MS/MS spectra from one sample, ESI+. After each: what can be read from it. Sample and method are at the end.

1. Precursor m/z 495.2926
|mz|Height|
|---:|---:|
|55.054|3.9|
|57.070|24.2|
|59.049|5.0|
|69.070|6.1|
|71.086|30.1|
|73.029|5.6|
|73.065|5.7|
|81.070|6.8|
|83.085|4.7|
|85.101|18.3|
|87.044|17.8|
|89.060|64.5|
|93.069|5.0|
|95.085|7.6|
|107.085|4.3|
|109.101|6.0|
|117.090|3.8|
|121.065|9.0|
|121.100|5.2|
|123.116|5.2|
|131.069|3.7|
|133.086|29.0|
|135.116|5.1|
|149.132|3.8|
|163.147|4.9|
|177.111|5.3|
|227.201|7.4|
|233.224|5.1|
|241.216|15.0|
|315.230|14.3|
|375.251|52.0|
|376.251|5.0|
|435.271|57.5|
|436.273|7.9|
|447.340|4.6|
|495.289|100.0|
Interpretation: Candidate ion formulas, none certain: C25H44NaO8+ (score 0.14, explains 94%). Losses from the precursor: C2H4O2 to 435.271, C6H12O6 to 315.230. Fragments with one fitting formula: 149.132 C11H17+, 121.100 C9H13+, 109.101 C8H13+, 107.085 C8H11+, 95.085 C7H11+, 93.069 C7H9+, 89.060 C4H9O2+, 87.044 C4H7O2+, 85.101 C6H13+, 83.085 C6H11+, 81.070 C6H9+, 73.065 C4H9O+, 73.029 C3H5O2+, 71.086 C5H11+, 69.070 C5H9+, 59.049 C3H7O+, 57.070 C4H9+, 55.054 C4H7+. Possible markers: 89.060 (polyethylene glycol unit). RT 6.9 min.

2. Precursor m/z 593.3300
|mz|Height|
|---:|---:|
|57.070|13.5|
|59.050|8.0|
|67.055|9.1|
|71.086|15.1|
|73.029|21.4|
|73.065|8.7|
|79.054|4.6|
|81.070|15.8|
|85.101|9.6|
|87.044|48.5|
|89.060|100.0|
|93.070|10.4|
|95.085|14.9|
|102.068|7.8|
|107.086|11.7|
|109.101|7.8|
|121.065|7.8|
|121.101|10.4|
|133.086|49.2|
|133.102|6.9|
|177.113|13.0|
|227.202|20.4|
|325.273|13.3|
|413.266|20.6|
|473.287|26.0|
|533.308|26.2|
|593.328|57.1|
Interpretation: Candidate ion formulas, none certain: C32H49O10+ (score 0.53, explains 95%). Assuming C32H49O10+: assigned ions: 533.308 C30H45O8+, 473.287 C28H41O6+, 325.273 C20H37O3+, 227.202 C14H27O2+, 121.101 C9H13+, 121.065 C8H9O+, 109.101 C8H13+, 107.086 C8H11+, 95.085 C7H11+, 93.070 C7H9+, 89.060 C4H9O2+, 87.044 C4H7O2+, 85.101 C6H13+, 81.070 C6H9+, 79.054 C6H7+, 73.065 C4H9O+, 73.029 C3H5O2+, 71.086 C5H11+, 67.055 C5H7+, 59.050 C3H7O+, 57.070 C4H9+. Losses from the precursor: C2H4O2 to 533.308, C6H12O6 to 413.266. RT 6.9 min.

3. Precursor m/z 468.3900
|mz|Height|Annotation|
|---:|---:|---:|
|57.070|26.0|C4H9+|
|71.086|25.4|C5H11+|
|73.065|4.8|C4H9O+|
|85.101|19.2|C6H13+|
|89.060|100.0||
|97.101|5.1|C7H13+|
|133.086|45.7||
|177.112|13.7||
|205.195|5.4|C15H25+|
|257.247|5.6|C16H33O2+|
|283.174|8.8|C12H27O7+|
|294.315|5.1||
|295.318|20.3||
|296.321|4.2||
|313.328|9.0||
|449.320|4.2||
|451.363|9.1|C24H51O7+ (loss of NH3)|
Interpretation: [M+NH4]+ of C24H50O7; a weak lead is Hexaethylene glycol monododecyl ether, CCCCCCCCCCCCOCCOCCOCCOCCOCCOCCO or something close to it. Class: Organooxygen compounds. RT 7.0 min.
Possible structures for C24H50O7 [M+NH4]+ (probability): 0.55 Hexaethylene glycol monododecyl ether, CCCCCCCCCCCCOCCOCCOCCOCCOCCOCCO; 0.45 something else

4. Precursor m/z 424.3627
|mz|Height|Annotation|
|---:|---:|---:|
|57.070|24.9|C4H9+|
|71.086|24.0|C5H11+|
|73.065|4.4|C4H9O+|
|85.101|18.1|C6H13+|
|89.060|100.0||
|133.086|47.2||
|177.112|8.2||
|239.149|14.3|C10H23O6+|
|407.336|14.6|C22H47O6+ (loss of NH3)|
Interpretation: [M+NH4]+ of C22H46O6; a weak lead is Laureth-5, CCCCCCCCCCCCOCCOCCOCCOCCOCCO or something close to it. Class: Organooxygen compounds. RT 7.0 min.
Possible structures for C22H46O6 [M+NH4]+ (probability): 0.69 Laureth-5, CCCCCCCCCCCCOCCOCCOCCOCCOCCO; 0.07 CCCCCC(C)CCCCCOCCOCCOCCOCCOCCO; 0.06 CCCCCCCCC(C)CCOCCOCCOCCOCCOCCO; 0.03 CCCCCCC(C)CCCCOCCOCCOCCOCCOCCO; 0.15 something else

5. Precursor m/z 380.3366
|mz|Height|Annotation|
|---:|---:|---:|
|57.070|24.1|C4H9+|
|71.086|22.6|C5H11+|
|85.101|17.3|C6H13+|
|89.060|100.0||
|107.070|7.1|C4H11O3+|
|133.086|35.2||
|151.096|4.9|C6H15O4+|
|177.112|7.7||
|195.123|25.3|C8H19O5+|
|363.310|21.7|C20H43O5+ (loss of NH3)|
Interpretation: Likely 3,6,9,12-Tetraoxatetracosan-1-ol, CCCCCCCCCCCCOCCOCCOCCOCCO or a close isomer (C20H42O5, [M+NH4]+). Class: Organooxygen compounds. RT 7.0 min.
Possible structures for C20H42O5 [M+NH4]+ (probability): 0.80 3,6,9,12-Tetraoxatetracosan-1-ol, CCCCCCCCCCCCOCCOCCOCCOCCO; 0.05 2-[2-[2-[2-(5-methylundecoxy)ethoxy]ethoxy]ethoxy]ethanol, CCCCCCC(C)CCCCOCCOCCOCCOCCO; 0.15 something else

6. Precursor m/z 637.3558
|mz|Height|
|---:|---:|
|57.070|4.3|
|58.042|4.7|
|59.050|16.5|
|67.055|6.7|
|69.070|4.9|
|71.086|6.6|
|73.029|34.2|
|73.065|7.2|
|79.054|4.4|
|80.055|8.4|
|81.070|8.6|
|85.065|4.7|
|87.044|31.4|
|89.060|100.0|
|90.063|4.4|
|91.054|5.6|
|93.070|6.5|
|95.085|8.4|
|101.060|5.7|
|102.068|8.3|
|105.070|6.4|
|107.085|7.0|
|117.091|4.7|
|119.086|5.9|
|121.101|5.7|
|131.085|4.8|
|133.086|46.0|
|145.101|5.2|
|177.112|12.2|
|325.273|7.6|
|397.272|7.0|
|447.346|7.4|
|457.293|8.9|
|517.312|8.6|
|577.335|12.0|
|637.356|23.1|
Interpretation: Candidate ion formulas, none certain: C34H53O11+ (score 0.30, explains 92%). Losses from the precursor: C2H4O2 to 577.335. Fragments with one fitting formula: 145.101 C11H13+, 121.101 C9H13+, 119.086 C9H11+, 107.085 C8H11+, 105.070 C8H9+, 101.060 C5H9O2+, 95.085 C7H11+, 93.070 C7H9+, 91.054 C7H7+, 89.060 C4H9O2+, 87.044 C4H7O2+, 81.070 C6H9+, 73.065 C4H9O+, 73.029 C3H5O2+, 71.086 C5H11+, 67.055 C5H7+, 59.050 C3H7O+. Possible markers: 89.060 (polyethylene glycol unit). RT 7.0 min.

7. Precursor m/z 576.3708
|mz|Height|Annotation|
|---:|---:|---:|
|57.070|15.1|C4H9+|
|67.055|38.2|C5H7+|
|69.070|16.0|C5H9+|
|71.086|14.9|C5H11+|
|73.029|14.9|C3H5O2+|
|79.054|17.4|C6H7+|
|81.070|76.5|C6H9+|
|83.086|13.5|C6H11+|
|87.044|22.4|C4H7O2+|
|89.060|64.6|C4H9O2+|
|93.070|40.7|C7H9+|
|95.085|94.5|C7H11+|
|97.101|14.6|C7H13+|
|105.070|15.1|C8H9+|
|107.086|43.6|C8H11+|
|109.101|66.4|C8H13+|
|119.085|24.8|C9H11+|
|121.101|61.2|C9H13+|
|123.117|37.1|C9H15+|
|133.086|29.7||
|133.101|33.4||
|135.117|57.7|C10H15+|
|137.132|16.7|C10H17+|
|147.117|26.5|C11H15+|
|149.133|76.5|C11H17+|
|161.133|34.2|C12H17+|
|163.148|55.2|C12H19+|
|175.148|36.2|C13H19+|
|177.164|26.4|C13H21+|
|189.163|43.9|C14H21+|
|203.180|31.0|C15H23+|
|259.242|100.0|C19H31+|
|283.263|20.7|C18H35O2+|
|319.263|23.4|C21H35O2+|
|379.284|11.8|C23H39O4+|
|447.349|13.3||
Interpretation: C29H54NO10+; most likely C29H50O10 as [M+NH4]+. No structure assigned. RT 7.0 min.

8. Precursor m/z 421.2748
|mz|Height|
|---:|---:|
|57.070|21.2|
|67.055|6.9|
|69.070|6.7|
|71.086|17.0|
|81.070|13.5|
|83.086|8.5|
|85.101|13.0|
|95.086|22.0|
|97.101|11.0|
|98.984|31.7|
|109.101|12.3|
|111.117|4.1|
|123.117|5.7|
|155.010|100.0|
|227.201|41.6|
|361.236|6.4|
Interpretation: Fragments with one fitting formula: 123.117 C9H15+, 109.101 C8H13+, 97.101 C7H13+, 95.086 C7H11+, 85.101 C6H13+, 83.086 C6H11+, 81.070 C6H9+, 71.086 C5H11+, 69.070 C5H9+, 67.055 C5H7+, 57.070 C4H9+. RT 7.0 min.

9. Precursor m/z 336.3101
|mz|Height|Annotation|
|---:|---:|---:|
|57.070|23.9|C4H9+|
|71.086|21.7|C5H11+|
|85.101|18.0|C6H13+|
|89.060|100.0||
|107.070|5.7|C4H11O3+|
|133.086|26.0||
|151.096|57.3|C6H15O4+|
|319.284|13.2|C18H39O4+ (loss of NH3)|
Interpretation: Likely Triethylene Glycol Monododecyl Ether, CCCCCCCCCCCCOCCOCCOCCO or a close isomer (C18H38O4, [M+NH4]+). Class: Organooxygen compounds. RT 7.0 min.
Possible structures for C18H38O4 [M+NH4]+ (probability): 0.71 Triethylene Glycol Monododecyl Ether, CCCCCCCCCCCCOCCOCCOCCO; 0.06 2-[2-[2-(10-methylundecoxy)ethoxy]ethoxy]ethanol, CC(C)CCCCCCCCCOCCOCCOCCO; 0.05 2-[2-[2-(3-methylundecoxy)ethoxy]ethoxy]ethanol, CCCCCCCCC(C)CCOCCOCCOCCO; 0.04 2-[2-[2-(9-methylundecoxy)ethoxy]ethoxy]ethanol, CCC(C)CCCCCCCCOCCOCCOCCO; 0.03 2-[2-[2-(5-methylundecoxy)ethoxy]ethoxy]ethanol, CCCCCCC(C)CCCCOCCOCCOCCO; 0.11 something else

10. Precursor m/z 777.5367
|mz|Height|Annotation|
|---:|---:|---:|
|59.050|17.3|C3H7O+|
|73.029|24.7|C3H5O2+|
|73.065|8.1|C4H9O+|
|80.055|6.1||
|85.065|4.8|C5H9O+|
|87.044|27.2|C4H7O2+|
|89.060|100.0|C4H9O2+|
|90.063|4.1||
|101.060|7.5|C5H9O2+|
|102.068|5.3||
|103.075|5.6|C5H11O2+|
|117.091|4.2|C6H13O2+|
|129.091|4.8|C7H13O2+|
|133.086|43.9||
|177.112|15.6||
|447.347|4.9||
Interpretation: Ion formula probably C39H78NaO13+. This ion alone may not settle the call. RT 7.0 min.

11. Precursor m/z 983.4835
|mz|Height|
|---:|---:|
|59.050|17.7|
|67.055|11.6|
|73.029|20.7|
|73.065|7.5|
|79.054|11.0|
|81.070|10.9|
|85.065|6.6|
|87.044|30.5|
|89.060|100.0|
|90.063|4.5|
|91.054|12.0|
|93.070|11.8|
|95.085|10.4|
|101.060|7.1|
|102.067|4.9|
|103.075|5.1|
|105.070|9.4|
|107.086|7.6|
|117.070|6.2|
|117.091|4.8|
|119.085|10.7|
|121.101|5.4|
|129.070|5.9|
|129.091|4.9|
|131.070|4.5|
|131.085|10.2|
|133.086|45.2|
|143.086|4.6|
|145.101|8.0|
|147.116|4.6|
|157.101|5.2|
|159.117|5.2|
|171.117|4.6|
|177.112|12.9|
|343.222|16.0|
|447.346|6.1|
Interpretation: Fragments with one fitting formula: 159.117 C12H15+, 157.101 C12H13+, 145.101 C11H13+, 131.085 C10H11+, 129.070 C10H9+, 121.101 C9H13+, 119.085 C9H11+, 117.070 C9H9+, 107.086 C8H11+, 105.070 C8H9+, 101.060 C5H9O2+, 95.085 C7H11+, 93.070 C7H9+, 91.054 C7H7+, 89.060 C4H9O2+, 87.044 C4H7O2+, 85.065 C5H9O+, 81.070 C6H9+, 79.054 C6H7+, 73.065 C4H9O+, 73.029 C3H5O2+, 67.055 C5H7+, 59.050 C3H7O+. Possible markers: 89.060 (polyethylene glycol unit). RT 7.0 min.

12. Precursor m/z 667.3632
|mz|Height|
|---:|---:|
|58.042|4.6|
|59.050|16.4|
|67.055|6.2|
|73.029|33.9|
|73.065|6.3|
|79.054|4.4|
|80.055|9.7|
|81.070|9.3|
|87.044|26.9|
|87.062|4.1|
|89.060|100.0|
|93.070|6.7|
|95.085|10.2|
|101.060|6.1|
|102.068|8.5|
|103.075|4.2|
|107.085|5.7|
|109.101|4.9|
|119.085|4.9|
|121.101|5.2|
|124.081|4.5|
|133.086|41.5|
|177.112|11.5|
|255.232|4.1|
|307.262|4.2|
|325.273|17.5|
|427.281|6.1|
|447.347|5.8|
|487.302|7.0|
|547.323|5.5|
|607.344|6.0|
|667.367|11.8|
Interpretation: Candidate ion formulas, none certain: C30H55N2O14+ (score 0.12, explains 96%). Fragments with one fitting formula: 121.101 C9H13+, 107.085 C8H11+, 101.060 C5H9O2+, 95.085 C7H11+, 93.070 C7H9+, 89.060 C4H9O2+, 87.044 C4H7O2+, 81.070 C6H9+, 73.065 C4H9O+, 73.029 C3H5O2+, 67.055 C5H7+, 59.050 C3H7O+. Possible markers: 89.060 (polyethylene glycol unit). RT 7.0 min.

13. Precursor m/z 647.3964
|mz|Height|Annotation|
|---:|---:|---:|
|57.070|2.2|C4H9+|
|59.050|3.7|C3H7O+|
|67.055|1.4|C5H7+|
|71.086|2.3|C5H11+|
|73.029|8.4|C3H5O2+|
|73.065|1.5|C4H9O+|
|80.055|2.2||
|81.070|1.9|C6H9+|
|85.101|1.8|C6H13+|
|87.044|8.1|C4H7O2+|
|89.060|26.5|C4H9O2+|
|90.063|1.1||
|93.070|1.2|C7H9+|
|95.086|1.7|C7H11+|
|101.060|1.8|C5H9O2+|
|102.067|2.0||
|105.070|1.2|C8H9+|
|117.091|1.1|C6H13O2+|
|119.086|1.1|C9H11+|
|121.065|1.2|C8H9O+|
|121.101|1.4|C9H13+|
|131.071|1.3|C6H11O3+|
|131.086|1.4|C10H11+|
|133.086|12.8||
|177.112|3.6||
|227.201|1.3|C14H27O2+|
|255.232|1.8|C16H31O2+|
|447.219|2.0|C19H36NaO10+|
|447.348|2.0|C28H47O4+|
|601.395|1.1|C30H58NaO10+ (loss of CH2O2)|
|647.398|100.0|C31H60NaO12+ precursor|
Interpretation: C31H60NaO12+; most likely C31H60O12 as [M+Na]+. No structure assigned. Class: Carboxylic acids and derivatives. This ion alone may not settle the call. RT 7.0 min.

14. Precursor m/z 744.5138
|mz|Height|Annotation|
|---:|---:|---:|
|59.050|16.3|C3H7O+|
|73.029|26.1|C3H5O2+|
|73.065|7.1|C4H9O+|
|80.055|5.7||
|85.065|5.1|C5H9O+|
|87.044|70.6|C4H7O2+|
|89.060|100.0|C4H9O2+|
|90.063|4.4||
|101.060|7.2|C5H9O2+|
|102.068|5.8||
|103.075|5.9|C5H11O2+|
|117.091|4.6|C6H13O2+|
|124.081|4.0||
|129.091|4.1|C7H13O2+|
|131.070|4.4|C6H11O3+|
|133.086|46.3||
|147.101|4.5|C7H15O3+|
|177.112|15.6||
|227.201|61.9|C14H27O2+|
|447.347|5.1||
Interpretation: [M+NH4]+ of C36H70O14; a weak lead is CCCCCCCCCCCC(=O)OCCOCCOCCOCCOCCOCCOCCOCCOCCOCCOCCOC(C)=O or something close to it. RT 7.0 min.
Possible structures for C36H70O14 [M+NH4]+ (probability): 0.53 CCCCCCCCCCCC(=O)OCCOCCOCCOCCOCCOCCOCCOCCOCCOCCOCCOC(C)=O; 0.04 CCCCCCCCCCCC(=O)OCCOCCOCCOCCOCCOCCOCCOCCOCCOCCOCCC(=O)OC; 0.43 something else

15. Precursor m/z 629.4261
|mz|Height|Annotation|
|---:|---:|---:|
|57.070|4.5|C4H9+|
|59.050|6.8|C3H7O+|
|67.054|2.8|C5H7+|
|71.086|7.6|C5H11+|
|73.029|11.5|C3H5O2+|
|73.065|2.4|C4H9O+|
|79.054|2.9|C6H7+|
|81.070|3.4|C6H9+|
|85.101|4.0|C6H13+|
|87.044|17.4|C4H7O2+|
|89.060|39.8|C4H9O2+|
|90.063|2.0||
|91.054|2.8|C7H7+|
|93.070|2.2|C7H9+|
|95.086|1.8|C7H11+|
|102.068|2.4||
|103.075|4.4|C5H11O2+|
|105.070|1.8|C8H9+|
|107.085|3.3|C8H11+|
|109.102|1.6|C8H13+|
|121.065|2.7|C8H9O+|
|131.070|3.3|C6H11O3+|
|133.086|18.7||
|134.089|1.7||
|147.102|1.6|C7H15O3+|
|166.090|1.7||
|171.138|1.7|C10H19O2+|
|177.112|5.8||
|188.103|1.9||
|227.201|32.8|C14H27O2+|
|228.204|7.7||
|255.232|4.1|C16H31O2+|
|331.173|2.8|C14H28NaO7+|
|447.348|2.7||
|629.425|100.0|C32H62NaO10+ precursor|
Interpretation: C32H62NaO10+; most likely C32H62O10 as [M+Na]+. No structure assigned. This ion alone may not settle the call. RT 7.1 min.

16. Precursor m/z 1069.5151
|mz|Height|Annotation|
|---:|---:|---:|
|55.055|5.1|C4H7+|
|59.050|14.8|C3H7O+|
|67.055|12.0|C5H7+|
|69.070|5.0|C5H9+|
|73.029|17.2|C3H5O2+|
|73.065|6.8|C4H9O+|
|79.054|13.9|C6H7+|
|81.070|13.6|C6H9+|
|85.065|6.8|C5H9O+|
|87.044|33.3|C4H7O2+|
|89.060|100.0|C4H9O2+|
|90.063|4.4||
|91.054|13.9|C7H7+|
|93.070|16.0|C7H9+|
|95.085|15.6|C7H11+|
|101.059|7.9|C5H9O2+|
|103.075|6.3|C5H11O2+|
|105.070|12.1|C8H9+|
|107.085|8.8|C8H11+|
|117.070|9.1|C9H9+|
|119.086|9.2|C9H11+|
|121.101|5.3|C9H13+|
|129.070|7.7|C10H9+|
|129.091|4.7|C7H13O2+|
|131.085|11.1|C10H11+|
|133.086|46.8||
|133.101|8.4||
|143.086|6.6|C11H11+|
|145.101|9.0|C11H13+|
|147.101|4.4|C7H15O3+|
|157.102|5.5|C12H13+|
|159.117|5.7|C12H15+|
|171.116|5.2|C13H15+|
|173.132|4.5|C13H17+|
|177.112|11.3||
|447.348|7.1|C28H47O4+|
Interpretation: Ion formula probably C51H82NaO22+. This ion alone may not settle the call. RT 7.1 min.

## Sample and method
Organism or sample type: Homo sapiens
Acquired on: Q Exactive
Study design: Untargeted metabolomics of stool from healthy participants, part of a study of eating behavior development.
Sample: method: C18 RP-UHPLC, Q Exactive, positive mode; clinical group: healthy; material: stool; extract: ethanol-water (9:1)
Dataset: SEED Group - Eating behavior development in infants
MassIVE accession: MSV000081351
